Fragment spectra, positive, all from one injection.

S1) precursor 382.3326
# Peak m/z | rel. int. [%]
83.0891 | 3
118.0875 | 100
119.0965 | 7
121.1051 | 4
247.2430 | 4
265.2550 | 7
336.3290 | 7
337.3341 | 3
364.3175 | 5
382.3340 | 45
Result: Ion C23H44NO3+, likely [M+H]+ of C23H43NO3; structure open. Likely class: Carboxylic acids and derivatives. This scan alone may not settle the call. Estimated probability 0.75. tR 7.5 min.

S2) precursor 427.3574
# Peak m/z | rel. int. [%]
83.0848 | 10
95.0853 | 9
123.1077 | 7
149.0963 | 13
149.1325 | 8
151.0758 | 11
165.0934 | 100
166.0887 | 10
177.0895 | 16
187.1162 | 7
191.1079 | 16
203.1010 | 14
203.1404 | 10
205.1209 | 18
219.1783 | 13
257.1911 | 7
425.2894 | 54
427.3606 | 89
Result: Best ion formula, uncertain: C29H47O2+. Much of the strong signal is not assigned to this ion. tR 7.5 min.

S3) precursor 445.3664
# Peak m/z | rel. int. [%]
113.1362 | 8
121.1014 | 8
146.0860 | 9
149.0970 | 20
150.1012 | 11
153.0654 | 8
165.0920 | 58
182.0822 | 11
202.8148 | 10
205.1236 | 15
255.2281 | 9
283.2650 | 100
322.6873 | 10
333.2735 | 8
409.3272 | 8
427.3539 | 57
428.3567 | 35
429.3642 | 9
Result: Ion formula C29H49O3+; adduct and structure open. This scan alone may not settle the call. Estimated probability 0.93. tR 7.5 min.

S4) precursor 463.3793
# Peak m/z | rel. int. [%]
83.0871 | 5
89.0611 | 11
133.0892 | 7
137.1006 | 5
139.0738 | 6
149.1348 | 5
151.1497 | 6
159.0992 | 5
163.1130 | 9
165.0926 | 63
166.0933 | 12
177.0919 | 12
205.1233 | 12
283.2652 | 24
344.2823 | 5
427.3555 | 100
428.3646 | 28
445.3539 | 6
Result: Ion formula C29H51O4+; adduct and structure open. This scan alone may not settle the call. tR 7.5 min.

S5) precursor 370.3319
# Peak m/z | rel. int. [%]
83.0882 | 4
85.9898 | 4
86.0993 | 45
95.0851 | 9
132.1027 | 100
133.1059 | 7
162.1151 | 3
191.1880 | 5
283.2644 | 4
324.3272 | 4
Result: Ion formula C22H44NO3+; adduct and structure open. This scan alone may not settle the call. Estimated probability 0.98. tR 7.5 min.

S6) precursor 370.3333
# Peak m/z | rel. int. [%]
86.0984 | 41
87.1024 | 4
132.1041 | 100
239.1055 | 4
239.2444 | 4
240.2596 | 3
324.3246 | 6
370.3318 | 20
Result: Ion formula C22H44NO3+; adduct and structure open. This scan alone may not settle the call. Much of the strong signal is not assigned to this ion. tR 7.6 min.

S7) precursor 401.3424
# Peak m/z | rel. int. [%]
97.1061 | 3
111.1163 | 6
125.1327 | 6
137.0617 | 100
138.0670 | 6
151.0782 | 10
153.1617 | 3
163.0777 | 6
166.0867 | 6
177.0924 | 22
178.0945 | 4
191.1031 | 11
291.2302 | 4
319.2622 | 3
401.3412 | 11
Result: Ion formula C27H45O2+; adduct and structure open. This scan alone may not settle the call. Estimated probability 0.93. tR 7.6 min.
Possible structures for C27H44O2 [M+H]+ (probability): CC(C)=CCCC(C)CCCC(C)CCCC1(C)CCc2cc(O)cc(C)c2O1 0.26 | Cc1cc(O)cc2c1OC(C)(C=CCC(C)CCCC(C)CCCC(C)C)CC2 0.09 | CC(=CCCC(C)CCCC1(C)CCc2cc(O)cc(C)c2O1)CCCC(C)C 0.08 | CC(=CCCC1(C)CCc2cc(O)cc(C)c2O1)CCCC(C)CCCC(C)C 0.07 | other 0.50

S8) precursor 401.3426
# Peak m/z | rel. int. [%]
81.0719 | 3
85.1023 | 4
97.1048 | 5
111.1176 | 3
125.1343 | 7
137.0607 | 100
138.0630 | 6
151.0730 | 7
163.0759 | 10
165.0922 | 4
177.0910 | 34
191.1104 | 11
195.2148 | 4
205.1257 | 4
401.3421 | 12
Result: Ion formula C27H45O2+; adduct and structure open. This scan alone may not settle the call. Estimated probability 0.93. tR 7.6 min.
Possible structures for C27H44O2 [M+H]+ (probability): CC(C)=CCCC(C)CCCC(C)CCCC1(C)CCc2cc(O)cc(C)c2O1 0.26 | Cc1cc(O)cc2c1OC(C)(C=CCC(C)CCCC(C)CCCC(C)C)CC2 0.09 | CC(=CCCC(C)CCCC1(C)CCc2cc(O)cc(C)c2O1)CCCC(C)C 0.08 | CC(=CCCC1(C)CCc2cc(O)cc(C)c2O1)CCCC(C)CCCC(C)C 0.07 | other 0.50

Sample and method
Source: Homo sapiens
Mass spectrometer: maXis impact HD
Study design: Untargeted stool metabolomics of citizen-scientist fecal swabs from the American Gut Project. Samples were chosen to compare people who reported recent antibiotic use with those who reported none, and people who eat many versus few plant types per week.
Material: stool (fecal swab)
Method: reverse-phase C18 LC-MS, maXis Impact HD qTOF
Extract: 90% ethanol-water
Title: American Gut Phase 1 - Metabolomics
